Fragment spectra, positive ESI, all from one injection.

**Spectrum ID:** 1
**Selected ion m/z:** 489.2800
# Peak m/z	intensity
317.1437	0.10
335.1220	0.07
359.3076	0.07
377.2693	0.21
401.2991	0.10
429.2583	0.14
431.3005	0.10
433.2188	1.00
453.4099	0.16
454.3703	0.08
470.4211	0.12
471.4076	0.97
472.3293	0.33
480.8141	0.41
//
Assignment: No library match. Formula: undetermined. Losses from the precursor: C4H8 to 433.2188, C2H4O2 to 429.2583. Retention 12.7 min.

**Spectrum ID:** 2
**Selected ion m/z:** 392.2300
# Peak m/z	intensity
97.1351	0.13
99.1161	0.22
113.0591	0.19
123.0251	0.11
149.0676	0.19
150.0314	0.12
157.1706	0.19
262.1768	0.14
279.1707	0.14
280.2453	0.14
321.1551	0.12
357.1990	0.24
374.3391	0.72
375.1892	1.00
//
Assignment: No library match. Formula: undetermined. Fragments with one fitting formula: 99.1161 C7H15+. Retention 9.5 min.

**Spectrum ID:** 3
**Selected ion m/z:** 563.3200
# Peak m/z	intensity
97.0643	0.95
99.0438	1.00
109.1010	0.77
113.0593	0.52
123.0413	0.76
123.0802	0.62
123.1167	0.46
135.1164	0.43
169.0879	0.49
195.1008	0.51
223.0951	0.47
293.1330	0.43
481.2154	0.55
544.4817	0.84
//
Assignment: Ion formula probably C31H47O9+. Retention 11.6 min.

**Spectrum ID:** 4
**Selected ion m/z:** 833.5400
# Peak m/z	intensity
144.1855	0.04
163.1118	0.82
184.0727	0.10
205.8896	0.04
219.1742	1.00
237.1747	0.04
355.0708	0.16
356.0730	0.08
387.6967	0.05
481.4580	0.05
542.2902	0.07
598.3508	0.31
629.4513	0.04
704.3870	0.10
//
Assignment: Ion formula probably C48H73N4O8+. Retention 10.8 min.
Annotated peaks: 704.3870 = C40H54N3O8+; 629.4513 = C37H61N2O6+; 598.3508 = C38H48NO5+; 542.2902 = C34H40NO5+; 355.0708 = C21H11N2O4+; 219.1742 = C15H23O+; 163.1118 = C11H15O+

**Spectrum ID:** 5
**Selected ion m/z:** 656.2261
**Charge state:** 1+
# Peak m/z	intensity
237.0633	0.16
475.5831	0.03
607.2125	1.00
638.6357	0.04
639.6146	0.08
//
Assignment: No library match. Formula candidates: C32H38N3O10S+ 0.10. Retention 16.9 min.

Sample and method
MS platform: LTQ Velos ETD
Study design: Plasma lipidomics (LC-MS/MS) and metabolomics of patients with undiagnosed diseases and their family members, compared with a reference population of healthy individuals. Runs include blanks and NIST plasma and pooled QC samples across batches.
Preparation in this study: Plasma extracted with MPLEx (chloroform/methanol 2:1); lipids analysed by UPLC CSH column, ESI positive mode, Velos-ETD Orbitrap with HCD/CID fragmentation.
Run type: pooled QC
Method: LC-MS/MS lipidomics, positive mode
Data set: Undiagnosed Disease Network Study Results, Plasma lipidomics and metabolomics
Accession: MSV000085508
